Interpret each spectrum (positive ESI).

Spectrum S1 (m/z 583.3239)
{"m_z": [57.0704,71.0859,85.1015,95.0856,97.1011,98.9842,109.1011,132.0329,155.0106,285.9605,341.3054,342.8049], "h": [21,11,10,8,6,35,6,5,100,9,78,6], "annotation": ["C4H9+","C5H11+","C6H13+","C7H11+","C7H13+","H4O4P+","C8H13+","","C3H8O5P+","","C21H41O3+",""]}
Assignment: Likely the lipid LPI 18:0 (C27H53O12P, [M+H-H2O]+). Estimated probability 0.82. RT = 402 s

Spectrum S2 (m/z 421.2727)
{"m_z": [57.0704,67.0547,69.0702,71.0858,81.0701,83.0857,85.1014,95.0856,97.1013,98.9842,109.1016,123.1168,155.0105], "h": [19,6,3,16,14,10,12,20,7,25,7,6,100], "annotation": ["C4H9+","C5H7+","","C5H11+","C6H9+","C6H11+","C6H13+","C7H11+","C7H13+","H4O4P+","C8H13+","C9H15+","C3H8O5P+"]}
Assignment: Tentative composition C21H42O6P+. Likely class: Glycerophospholipids. Estimated probability 0.74. RT = 405 s.
Possible structures for C21H41O6P [M+H]+ (probability): CPA(18:0/0:0), CCCCCCCCCCCCCCCCCC(=O)OCC1COP(=O)(O)O1 (0.41) | none of these (0.59)

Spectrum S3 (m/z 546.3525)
{"m_z": [57.0704,71.0860,81.0703,85.1013,86.0966,95.0857,97.1012,104.1071,146.9819,341.3055,342.3094,487.2796,488.2837,546.3513], "h": [12,8,5,8,33,7,4,6,100,37,4,29,4,11], "annotation": ["C4H9+","C5H11+","C6H9+","C6H13+","C5H12N+","C7H11+","C7H13+","C5H14NO+","C2H5NaO4P+","C21H41O3+","","C23H45NaO7P+ loss of C3H9N","","C26H54NNaO7P+ precursor"]}
Assignment: Ion C26H54NNaO7P+, likely [M+Na]+ of C26H54NO7P; structure open. Likely class: Glycerophospholipids. Estimated probability 1.00. RT = 405 s

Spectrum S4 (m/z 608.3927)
{"m_z": [86.0965,104.1070,125.0002,184.0734], "h": [15,11,5,100], "annotation": ["C5H12N+","C5H14NO+","C2H6O4P+","C5H15NO4P+"]}
Assignment: Tentatively the lipid PC 22:1;O (C30H58NO9P, [M+H]+). Estimated probability 0.79. RT = 403 s

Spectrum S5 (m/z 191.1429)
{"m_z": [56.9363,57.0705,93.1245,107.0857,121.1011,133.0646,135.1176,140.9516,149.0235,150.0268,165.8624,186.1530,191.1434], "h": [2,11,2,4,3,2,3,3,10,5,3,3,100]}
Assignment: Tentative composition C13H19O+. RT = 405 s

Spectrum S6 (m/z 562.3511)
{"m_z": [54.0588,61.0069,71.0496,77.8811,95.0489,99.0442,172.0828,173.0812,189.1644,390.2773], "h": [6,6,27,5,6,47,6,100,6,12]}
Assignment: Fragments with one fitting formula: 173.0812 C8H13O4+, 99.0442 C5H7O2+, 95.0489 C6H7O+, 71.0496 C4H7O+. Ranked ion formulas (unconfirmed): C35H48NO5+ 0.09. RT = 414 s

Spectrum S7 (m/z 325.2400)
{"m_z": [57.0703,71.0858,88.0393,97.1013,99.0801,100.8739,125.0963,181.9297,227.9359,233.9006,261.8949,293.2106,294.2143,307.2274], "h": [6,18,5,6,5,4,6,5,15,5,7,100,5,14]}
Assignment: Fragments with one fitting formula: 125.0963 C8H13O+, 97.1013 C7H13+, 88.0393 C3H6NO2+, 71.0858 C5H11+, 57.0703 C4H9+. RT = 410 s

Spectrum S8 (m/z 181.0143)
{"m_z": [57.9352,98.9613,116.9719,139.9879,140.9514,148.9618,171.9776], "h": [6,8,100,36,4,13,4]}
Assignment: Likely inorganic or metal-containing ion. Estimated probability 0.80. RT = 410 s

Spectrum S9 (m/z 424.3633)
{"m_z": [89.0598,107.0702,133.0860,151.0966,177.1122,195.1225,239.1490], "h": [100,3,59,6,8,5,59], "annotation": ["","","","C6H15O4+","","C8H19O5+","C10H23O6+"]}
Assignment: [M+NH4]+ of C22H46O6; probably Laureth-5, CCCCCCCCCCCCOCCOCCOCCOCCOCCO or a near isomer. Likely class: Organooxygen compounds. Estimated probability 0.78. RT = 420 s.
Possible structures for C22H46O6 [M+NH4]+ (probability): Laureth-5, CCCCCCCCCCCCOCCOCCOCCOCCOCCO (0.49) | CCCCCCCCCCC(C)OCCOCCOCCOCCOCCO (0.17) | CCCCCCCCCC(CC)OCCOCCOCCOCCOCCO (0.09) | CCCCCCCC(CCCC)OCCOCCOCCOCCOCCO (0.04) | none of these (0.21)

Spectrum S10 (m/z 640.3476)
{"m_z": [86.0966,87.0443,125.0001,184.0734,185.0775,186.0780,455.3383], "h": [11,4,10,100,17,4,13], "annotation": ["C5H12N+","","C2H6O4P+","C5H15NO4P+","","","C26H47O6+"]}
Assignment: Tentatively the lipid PS 23:1;O2 (C29H54NO12P, [M+H]+). A better scan would help confirm this. Estimated probability 0.55. RT = 420 s

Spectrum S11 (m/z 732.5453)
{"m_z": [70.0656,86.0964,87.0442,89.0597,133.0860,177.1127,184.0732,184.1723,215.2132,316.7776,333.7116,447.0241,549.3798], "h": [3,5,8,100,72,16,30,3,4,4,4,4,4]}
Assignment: Fragments with one fitting formula: 133.0860 C6H13O3+, 89.0597 C4H9O2+, 87.0442 C4H7O2+, 86.0964 C5H12N+. Possible markers: 133.0860 (polyethylene glycol unit), 89.0597 (polyethylene glycol unit). RT = 414 s

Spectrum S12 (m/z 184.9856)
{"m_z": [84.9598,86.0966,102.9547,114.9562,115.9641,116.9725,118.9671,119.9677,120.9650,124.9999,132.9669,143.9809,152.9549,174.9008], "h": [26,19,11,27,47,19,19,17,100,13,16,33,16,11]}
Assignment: Likely inorganic or metal-containing ion. Estimated probability 0.80. RT = 414 s

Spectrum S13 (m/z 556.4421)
{"m_z": [87.0440,89.0598,133.0860,177.1123,371.2277], "h": [4,100,62,20,18], "annotation": ["","C4H9O2+","C6H13O3+","C8H17O4+","C16H35O9+"]}
Assignment: [M+NH4]+ of C28H58O9; probably Octaethylene glycol monododecyl ether, CCCCCCCCCCCCOCCOCCOCCOCCOCCOCCOCCOCCO or a near isomer. Likely class: Organooxygen compounds. Estimated probability 0.75. RT = 418 s.
Possible structures for C28H58O9 [M+NH4]+ (probability): Octaethylene glycol monododecyl ether, CCCCCCCCCCCCOCCOCCOCCOCCOCCOCCOCCOCCO (0.75) | none of these (0.25)

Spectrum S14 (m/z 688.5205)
{"m_z": [87.0442,89.0598,133.0860,177.1121,184.0735], "h": [3,100,51,13,24], "annotation": ["","C4H9O2+","C6H13O3+","C8H17O4+","C9H12O4+•"]}
Assignment: Tentatively CCCCCCCCCCCCOCCOCCOCCOCCOCCOCCOCCOCCOCCOCCOCCO or a related isomer (C34H70O12, [M+NH4]+). Estimated probability 0.60. RT = 415 s.
Possible structures for C34H70O12 [M+NH4]+ (probability): CCCCCCCCCCCCOCCOCCOCCOCCOCCOCCOCCOCCOCCOCCOCCO (0.60) | none of these (0.40)

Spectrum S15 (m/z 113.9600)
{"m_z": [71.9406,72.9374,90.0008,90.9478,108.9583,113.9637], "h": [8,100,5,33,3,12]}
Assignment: Likely inorganic or metal-containing ion. Estimated probability 0.80. RT = 421 s

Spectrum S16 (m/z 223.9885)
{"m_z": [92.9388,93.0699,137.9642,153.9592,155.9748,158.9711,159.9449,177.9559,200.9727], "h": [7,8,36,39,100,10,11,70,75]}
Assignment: Likely inorganic or metal-containing ion. Estimated probability 0.80. RT = 407 s

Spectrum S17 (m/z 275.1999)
{"m_z": [106.0864,111.0806,123.0805,135.0804,181.1223,191.1431,192.1461,275.2007], "h": [3,13,8,12,16,100,4,25], "annotation": ["","C7H11O+","C8H11O+","C9H11O+","C11H17O2+ loss of C7H10","C13H19O+ loss of C5H8O","","C18H27O2+ precursor"]}
Assignment: Ion C18H27O2+, likely [M+H]+ of C18H26O2; structure open. Estimated probability 0.75. RT = 404 s.
Possible structures for C18H26O2 [M+H]+ (probability): CC(=O)C=CC=C(C)C=CC12OC1(C)CCCC2(C)C (0.25) | CC(=O)CCC=C(C)C=CC1C(C)=CC(=O)CC1(C)C (0.03) | CC(=O)C=CCC(C)C=CC1=C(C)C(=O)CCC1(C)C (in silico) (0.03) | none of these (0.69)

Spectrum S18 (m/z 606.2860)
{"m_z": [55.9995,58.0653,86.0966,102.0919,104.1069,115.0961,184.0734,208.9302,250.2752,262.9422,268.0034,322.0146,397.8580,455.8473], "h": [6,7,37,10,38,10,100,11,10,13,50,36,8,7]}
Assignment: Fragments with one fitting formula: 104.1069 C5H14NO+, 102.0919 C5H12NO+, 86.0966 C5H12N+, 58.0653 C3H8N+. Possible markers: 104.1069 (choline). RT = 412 s

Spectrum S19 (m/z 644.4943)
{"m_z": [87.0441,89.0598,133.0861,177.1124,459.2804], "h": [6,100,59,18,3], "annotation": ["C4H7O2+","C4H9O2+","C6H13O3+","C8H17O4+",""]}
Assignment: Ion C32H70NO11+, likely [M+NH4]+ of C32H66O11; structure open. Likely class: Organooxygen compounds. Estimated probability 0.89. RT = 416 s.
Possible structures for C32H66O11 [M+NH4]+ (probability): CCCCCCCCCCCCOCCOCCOCCOCCOCCOCCOCCOCCOCCOCCO (0.37) | CC(C)CC(C)CC(CC(C)C)OCCOCCOCCOCCOCCOCCOCCOCCOCCOCCO (0.06) | CCCCCCCCCCC(C)OCCOCCOCCOCCOCCOCCOCCOCCOCCOCCO (in silico) (0.04) | none of these (0.53)

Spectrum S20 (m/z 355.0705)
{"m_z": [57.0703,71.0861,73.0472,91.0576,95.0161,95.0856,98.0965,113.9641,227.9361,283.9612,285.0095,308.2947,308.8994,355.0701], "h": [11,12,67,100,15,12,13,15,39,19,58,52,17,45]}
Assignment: Tentative composition C8H19O15+. Possibly formed in the source. RT = 407 s

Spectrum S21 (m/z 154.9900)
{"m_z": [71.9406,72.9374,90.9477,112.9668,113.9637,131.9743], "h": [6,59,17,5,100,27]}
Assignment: Likely inorganic or metal-containing ion. Estimated probability 0.80. RT = 413 s

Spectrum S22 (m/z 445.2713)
{"m_z": [81.0701,95.0856,98.9844,121.8456,155.0105,183.0417,191.8084,231.9093,234.9816,300.9823], "h": [5,4,34,4,71,100,3,3,4,3], "annotation": ["C6H9+","C7H11+","H4O4P+","","C3H8O5P+","C5H12O5P+","","","",""]}
Assignment: Tentative composition C23H42O6P+. Another ion of the same compound would help confirm this. Estimated probability 0.54. RT = 418 s

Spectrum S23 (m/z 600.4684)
{"m_z": [87.0441,89.0598,133.0860,177.1122,415.2546], "h": [5,100,68,15,11], "annotation": ["C4H7O2+","C4H9O2+","C6H13O3+","C8H17O4+","C18H39O10+"]}
Assignment: [M+NH4]+ of C30H62O10; probably Polidocanol, CCCCCCCCCCCCOCCOCCOCCOCCOCCOCCOCCOCCOCCO or a near isomer. Likely class: Organooxygen compounds. Estimated probability 0.86. RT = 417 s.
Possible structures for C30H62O10 [M+NH4]+ (probability): Polidocanol, CCCCCCCCCCCCOCCOCCOCCOCCOCCOCCOCCOCCOCCO (0.86) | none of these (0.14)

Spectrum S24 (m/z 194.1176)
{"m_z": [58.0656,71.9522,107.0491,111.9685,112.9668,129.9786,130.9774,135.0442,136.0478,148.9774,194.1178], "h": [21,5,3,8,12,2,3,62,3,4,100], "annotation": ["C3H8N+","","C7H7O+ loss of C4H9NO","","","","","C8H7O2+ loss of C3H9N","","","C11H16NO2+ precursor"]}
Assignment: Tentatively (4-carboxyphenyl)methyl-trimethylazanium, C[N+](C)(C)Cc1ccc(C(=O)O)cc1 (C11H16NO2, [M]+). Estimated probability 0.53. RT = 408 s.
Possible structures for C11H16NO2 [M]+ (probability): (4-carboxyphenyl)methyl-trimethylazanium, C[N+](C)(C)Cc1ccc(C(=O)O)cc1 (0.53) | none of these (0.47)

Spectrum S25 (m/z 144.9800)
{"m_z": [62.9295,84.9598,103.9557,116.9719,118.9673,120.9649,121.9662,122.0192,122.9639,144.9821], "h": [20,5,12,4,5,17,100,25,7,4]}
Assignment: Likely inorganic or metal-containing ion. Estimated probability 0.80. RT = 410 s

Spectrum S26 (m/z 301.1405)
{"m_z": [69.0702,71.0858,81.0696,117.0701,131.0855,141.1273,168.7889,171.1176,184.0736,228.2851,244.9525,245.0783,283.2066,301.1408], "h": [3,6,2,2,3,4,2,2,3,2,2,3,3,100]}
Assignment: Mass differences fit C4H8 to 245.0783. Fragments with one fitting formula: 141.1273 C9H17O+, 131.0855 C10H11+, 117.0701 C9H9+, 81.0696 C6H9+, 71.0858 C5H11+, 69.0702 C5H9+. RT = 403 s

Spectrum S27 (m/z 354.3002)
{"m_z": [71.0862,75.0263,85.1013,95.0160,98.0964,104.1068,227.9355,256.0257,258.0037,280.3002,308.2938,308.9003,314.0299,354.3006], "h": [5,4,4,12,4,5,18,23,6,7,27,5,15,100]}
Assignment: The ion is C21H40NO3+. RT = 410 s

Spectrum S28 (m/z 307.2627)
{"m_z": [67.0546,81.0702,95.0857,109.1016,112.9345,121.1016,202.8955,220.9074,279.1183,290.8342,296.3690], "h": [53,74,61,42,13,12,54,100,14,13,12], "annotation": ["C5H7+","C6H9+","C7H11+","C8H13+","","C9H13+","","","","",""]}
Assignment: The ion is C20H35O2+. Estimated probability 0.94. RT = 417 s

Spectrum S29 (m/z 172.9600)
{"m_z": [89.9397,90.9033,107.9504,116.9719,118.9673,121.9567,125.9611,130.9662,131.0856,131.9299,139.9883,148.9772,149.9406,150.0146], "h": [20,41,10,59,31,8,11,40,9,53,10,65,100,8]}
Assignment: Likely inorganic or metal-containing ion. Estimated probability 0.80. RT = 416 s

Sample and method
Sample origin: Mus musculus
Instrument: Q Exactive
Preparation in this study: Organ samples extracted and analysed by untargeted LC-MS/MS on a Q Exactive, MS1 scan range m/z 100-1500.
Material: lung
Sex: female
Project: ABX 3D Mouse Plates 22-28
